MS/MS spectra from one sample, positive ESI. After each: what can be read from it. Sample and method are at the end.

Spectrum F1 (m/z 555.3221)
56.0500 77 C3H6N+
70.0655 853 C4H8N+
72.0810 230 C4H10N+
84.0440 55 C4H6NO+
84.0809 81 C5H10N+
84.8821 48
86.0966 265 C5H12N+
90.8725 46
100.0757 999 C5H10NO+
101.0714 78 C4H9N2O+
104.0528 229
110.0717 97 C5H8N3+
129.1021 94 C6H13N2O+
130.0860 48 C6H12NO2+
136.0754 144 C8H10NO+
140.0685 56
147.1132 59 C6H15N2O2+
155.1180 187 C8H15N2O+
169.1332 402 C9H17N2O+
171.1486 69 C9H19N2O+
197.1283 250 C10H17N2O2+
201.0690 57 C16H9+
246.0914 73 C17H12NO+
344.1818 440 C15H26N3O6+
537.3074 190 C30H41N4O5+ loss of H2O
538.3068 73
555.3200 640 C30H43N4O6+ precursor
Assignment: Ion formula probably C30H43N4O6+. A better scan would help confirm this. RT 119 s.

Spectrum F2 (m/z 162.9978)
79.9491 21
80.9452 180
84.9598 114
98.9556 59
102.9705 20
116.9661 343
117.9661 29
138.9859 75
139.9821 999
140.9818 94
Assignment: Likely inorganic or metal-containing ion. RT 119 s.

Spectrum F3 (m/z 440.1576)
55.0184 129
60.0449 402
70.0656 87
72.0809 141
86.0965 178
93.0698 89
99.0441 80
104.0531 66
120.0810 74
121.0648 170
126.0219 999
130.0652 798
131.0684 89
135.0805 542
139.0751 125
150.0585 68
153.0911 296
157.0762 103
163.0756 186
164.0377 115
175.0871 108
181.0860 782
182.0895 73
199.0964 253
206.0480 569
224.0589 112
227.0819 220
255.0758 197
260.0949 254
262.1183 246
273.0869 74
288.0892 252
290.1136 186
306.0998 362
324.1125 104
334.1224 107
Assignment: Precursor loses C6H12O6 to 260.0949. Fragments with one fitting formula: 130.0652 C9H8N+, 120.0810 C8H10N+, 93.0698 C7H9+, 86.0965 C5H12N+, 72.0809 C4H10N+, 70.0656 C4H8N+, 60.0449 C2H6NO+, 55.0184 C3H3O+. Commonly read as 130.0652 (indole methylene), 86.0965 (leucine or isoleucine immonium), though other structures fit. Candidate ion formulas, none certain: C17H30NO10S+ (100% of fragment height). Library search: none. RT 120 s.

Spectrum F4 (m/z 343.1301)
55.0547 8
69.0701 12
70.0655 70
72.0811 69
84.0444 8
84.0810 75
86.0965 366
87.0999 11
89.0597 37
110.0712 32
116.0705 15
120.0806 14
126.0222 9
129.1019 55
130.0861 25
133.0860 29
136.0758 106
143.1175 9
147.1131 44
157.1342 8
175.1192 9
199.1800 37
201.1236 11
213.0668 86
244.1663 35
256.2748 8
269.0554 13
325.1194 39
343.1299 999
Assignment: Precursor loses H2O to 325.1194. Fragments with one fitting formula: 89.0597 C4H9O2+, 86.0965 C5H12N+, 84.0810 C5H10N+, 72.0811 C4H10N+, 70.0655 C4H8N+. Commonly read as 86.0965 (leucine or isoleucine immonium), 84.0810 (lysine or pipecolate immonium), 70.0655 (proline immonium), though other structures fit. Candidate ion formulas, none certain: C18H19N2O5+ (85% of fragment height); C13H24N2NaO5S+ (98% of fragment height). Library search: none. RT 121 s.

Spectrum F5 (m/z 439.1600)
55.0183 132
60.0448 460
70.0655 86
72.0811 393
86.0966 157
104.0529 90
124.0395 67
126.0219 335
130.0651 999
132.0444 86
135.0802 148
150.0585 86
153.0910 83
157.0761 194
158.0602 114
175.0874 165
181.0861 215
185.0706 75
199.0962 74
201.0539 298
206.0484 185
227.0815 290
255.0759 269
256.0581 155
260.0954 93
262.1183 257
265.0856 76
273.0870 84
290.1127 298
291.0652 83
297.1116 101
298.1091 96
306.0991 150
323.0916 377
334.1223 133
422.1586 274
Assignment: Fragments with one fitting formula: 130.0651 C9H8N+, 86.0966 C5H12N+, 72.0811 C4H10N+, 70.0655 C4H8N+, 60.0448 C2H6NO+, 55.0183 C3H3O+. Commonly read as 130.0651 (indole methylene), 86.0966 (leucine or isoleucine immonium), though other structures fit. Candidate ion formulas, none certain: C22H23N4O6+ (100% of fragment height). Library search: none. RT 122 s.

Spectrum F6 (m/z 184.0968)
56.9427 33
57.0339 40 C3H5O+ loss of C6H9NO2
72.9374 147
81.0703 36
84.9598 359
90.9478 72
93.0698 71 C7H9+ loss of C2H5NO3
95.0856 36
96.0807 29
102.9702 58
107.0855 28
110.0600 133 C6H8NO+ loss of C3H6O2
113.9637 566
114.9563 22
115.9641 25
116.9720 28
117.9799 28
119.0856 21
121.1012 54
122.0963 54 C8H12N+ loss of CH2O3
124.0757 999 C7H10NO+ loss of C2H4O2
125.0791 73
131.9743 187
138.0913 256 C8H12NO+ loss of CH2O2
139.0947 26
139.1116 65
141.9586 127
143.9969 76
148.9770 26
149.0961 30
159.9693 128
162.0072 79
166.0863 297 C9H12NO2+ loss of H2O
167.0903 26
167.1066 111
184.0968 770 C9H14NO3+ precursor
Assignment: C9H14NO3+; most likely C9H13NO3 as [M+H]+. No structure assigned. A better scan would help confirm this. RT 122 s.
Structure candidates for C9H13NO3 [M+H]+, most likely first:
CC1(C)OC(=O)C2C(=O)NCCC21 (0.06)
O=C(O)CC12CCCN1C(=O)CC2 (in silico) (0.04)
none of these (0.90)

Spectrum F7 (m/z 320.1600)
56.0501 105 C3H6N+
70.0655 155 C4H8N+
72.0812 128 C4H10N+
73.0285 30
74.0605 44 C3H8NO+
81.0702 236 C6H9+
84.0445 26
84.0811 81 C5H10N+
85.0285 192 C4H5O2+
86.0966 245 C5H12N+
104.0530 265
107.0854 192 C8H11+
108.0890 33
110.0713 92 C5H8N3+
113.0233 117 C5H5O3+
116.0707 42 C5H10NO2+
120.0808 205 C8H10N+
124.0757 31
125.0961 999 C8H13O+ loss of C8H9N3O3
126.0996 136
129.1021 37
130.0867 29
131.0342 83 C5H7O4+ loss of C11H15N3
132.1020 25
136.0756 40 C8H10NO+ loss of C8H12N2O3
138.0912 98 C8H12NO+ loss of C8H10N2O3
141.0185 143 C6H5O4+ loss of C10H17N3
143.1069 189 C8H15O2+ loss of C8H7N3O2
143.1173 34
147.1133 26
159.0293 49
161.0752 28
184.0967 36
189.0690 41 C15H9+ loss of CH13N3O4
189.1234 86 C8H17N2O3+ loss of C8H5NO
196.0965 98 C10H14NO3+ loss of C6H8N2O
Assignment: Ion formula probably C16H22N3O4+. This ion alone may not settle the call. RT 124 s.

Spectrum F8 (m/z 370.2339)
83.0605 20 C4H7N2+
86.0965 21 C5H12N+
95.0605 66 C5H7N2+
110.0713 461 C5H8N3+
111.0747 24
112.0869 44 C5H10N3+
113.0712 12
124.0757 11
156.0769 216 C6H10N3O2+
157.0809 12
324.2279 218 C17H30N3O3+ loss of CH2O2
325.2342 44
326.2441 25 C17H32N3O3+ loss of CO2
370.2339 999 C18H32N3O5+ precursor
Assignment: Ion formula probably C18H32N3O5+. RT 124 s.

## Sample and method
Species: Mus musculus
Mass spectrometer: Q Exactive
Preparation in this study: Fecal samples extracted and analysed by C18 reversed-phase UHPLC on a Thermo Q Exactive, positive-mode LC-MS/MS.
Latitude and longitude as deposited: 42.06 N, 87.67 W
Strain: C57BL/6N
Method: C18 RP UHPLC, Q Exactive, positive mode
Treatment: sleep disruption
Material: feces
Time: day 4 of sleep disruption
Medium: high-fat diet
Project: ONR MouseStudy
